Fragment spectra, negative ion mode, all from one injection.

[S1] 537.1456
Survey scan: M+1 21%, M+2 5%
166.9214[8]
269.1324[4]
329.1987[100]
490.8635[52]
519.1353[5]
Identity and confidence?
Tentative composition C21H29O16-. RT 1626 s. Energy setting: 35.

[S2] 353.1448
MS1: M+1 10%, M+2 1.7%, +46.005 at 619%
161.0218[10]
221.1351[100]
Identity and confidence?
Tentative composition C14H25O10-. Some main peaks are unassigned, so the spectrum may be mixed. RT 1683 s. Energy setting: 35.

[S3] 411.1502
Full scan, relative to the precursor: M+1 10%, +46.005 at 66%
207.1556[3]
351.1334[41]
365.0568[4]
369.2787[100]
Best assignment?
Tentative composition C16H27O12-. Some main peaks are unassigned, so the spectrum may be mixed. RT 1674 s. Energy setting: 35.

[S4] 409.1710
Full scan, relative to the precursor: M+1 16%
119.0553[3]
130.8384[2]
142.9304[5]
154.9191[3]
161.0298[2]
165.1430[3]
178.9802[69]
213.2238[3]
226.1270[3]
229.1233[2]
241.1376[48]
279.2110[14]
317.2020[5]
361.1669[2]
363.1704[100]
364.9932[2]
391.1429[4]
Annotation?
Tentative composition C17H29O11-. This scan alone may not settle the call. Some main peaks are unassigned, so the spectrum may be mixed. RT 1619 s. Energy setting: 35.

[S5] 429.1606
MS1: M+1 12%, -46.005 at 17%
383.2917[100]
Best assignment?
Tentative composition C16H29O13-. Another ion of the same compound would help confirm this. Some main peaks are unassigned, so the spectrum may be mixed. RT 1617 s. Energy setting: 35.

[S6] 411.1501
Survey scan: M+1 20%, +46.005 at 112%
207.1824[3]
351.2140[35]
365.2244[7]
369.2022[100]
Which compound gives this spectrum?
Tentative composition C16H27O12-. Another ion of the same compound would help confirm this. Some main peaks are unassigned, so the spectrum may be mixed. RT 1627 s. Energy setting: 35.

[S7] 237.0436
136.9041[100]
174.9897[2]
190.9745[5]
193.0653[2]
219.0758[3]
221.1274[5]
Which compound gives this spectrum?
Likely inorganic or metal-containing ion. RT 1584 s. Energy setting: 35.

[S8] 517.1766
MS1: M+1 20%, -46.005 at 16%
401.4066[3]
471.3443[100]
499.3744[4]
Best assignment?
Tentative composition C19H33O16-. Another ion of the same compound would help confirm this. Some main peaks are unassigned, so the spectrum may be mixed. RT 1633 s. Energy setting: 35.

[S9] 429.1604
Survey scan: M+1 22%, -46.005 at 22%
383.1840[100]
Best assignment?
Tentative composition C16H29O13-. Another ion of the same compound would help confirm this. Some main peaks are unassigned, so the spectrum may be mixed. RT 1615 s. Energy setting: 35.

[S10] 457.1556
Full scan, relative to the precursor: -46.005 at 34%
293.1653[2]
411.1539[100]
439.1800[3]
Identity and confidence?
Tentative composition C17H29O14-. This scan alone may not settle the call. RT 1616 s. Energy setting: 35.

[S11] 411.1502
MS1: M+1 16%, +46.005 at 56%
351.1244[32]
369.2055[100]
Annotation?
Tentative composition C16H27O12-. Some main peaks are unassigned, so the spectrum may be mixed. RT 1671 s. Energy setting: 35.

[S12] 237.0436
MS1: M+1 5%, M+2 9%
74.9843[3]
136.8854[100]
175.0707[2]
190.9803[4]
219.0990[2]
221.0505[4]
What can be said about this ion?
Likely inorganic or metal-containing ion. RT 1587 s. Energy setting: 35.

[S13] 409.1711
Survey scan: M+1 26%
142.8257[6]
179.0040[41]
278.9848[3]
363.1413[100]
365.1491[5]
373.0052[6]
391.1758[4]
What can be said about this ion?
Tentative composition C17H29O11-. This scan alone may not settle the call. Some main peaks are unassigned, so the spectrum may be mixed. RT 1584 s. Energy setting: 35.

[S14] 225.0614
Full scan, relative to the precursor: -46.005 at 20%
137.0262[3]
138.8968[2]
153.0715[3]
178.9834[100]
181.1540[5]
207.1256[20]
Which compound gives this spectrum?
Tentative composition C7H13O8-. This scan alone may not settle the call. Some main peaks are unassigned, so the spectrum may be mixed. RT 1587 s. Energy setting: 35.

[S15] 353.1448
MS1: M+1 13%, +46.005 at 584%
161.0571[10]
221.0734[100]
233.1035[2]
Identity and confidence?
Tentative composition C14H25O10-. Some main peaks are unassigned, so the spectrum may be mixed. RT 1650 s. Energy setting: 35.

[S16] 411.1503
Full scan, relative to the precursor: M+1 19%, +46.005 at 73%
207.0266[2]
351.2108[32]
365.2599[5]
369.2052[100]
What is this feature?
Tentative composition C16H27O12-. Another ion of the same compound would help confirm this. Some main peaks are unassigned, so the spectrum may be mixed. RT 1628 s. Energy setting: 35.

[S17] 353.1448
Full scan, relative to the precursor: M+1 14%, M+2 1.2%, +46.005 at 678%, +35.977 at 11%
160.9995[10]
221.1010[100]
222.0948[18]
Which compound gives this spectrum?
Tentative composition C14H25O10-. RT 1657 s. Energy setting: 35.

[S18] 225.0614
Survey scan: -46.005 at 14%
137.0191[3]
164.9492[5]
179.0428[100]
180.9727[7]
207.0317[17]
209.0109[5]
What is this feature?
Tentative composition C7H13O8-. This scan alone may not settle the call. Some main peaks are unassigned, so the spectrum may be mixed. RT 1589 s. Energy setting: 35.

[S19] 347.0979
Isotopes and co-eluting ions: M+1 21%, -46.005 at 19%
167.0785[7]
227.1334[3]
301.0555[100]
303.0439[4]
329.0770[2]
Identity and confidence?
Formula candidates: C14H19O10- 0.82. Mass differences fit C2H6O to 301.0555. RT 1693 s. Energy setting: 35.

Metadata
Listed for the study as a whole: Petroselinum crispum, blank sample
MS platform: LTQ-FT (Thermo Fisher Scientific)
Run details: tissue: root; cultivar: Paramount; treatment: cultivation shelf grown, 15N labeled; organism: Petroselinum crispum
Study: LC-MS analysis of parsley
Repository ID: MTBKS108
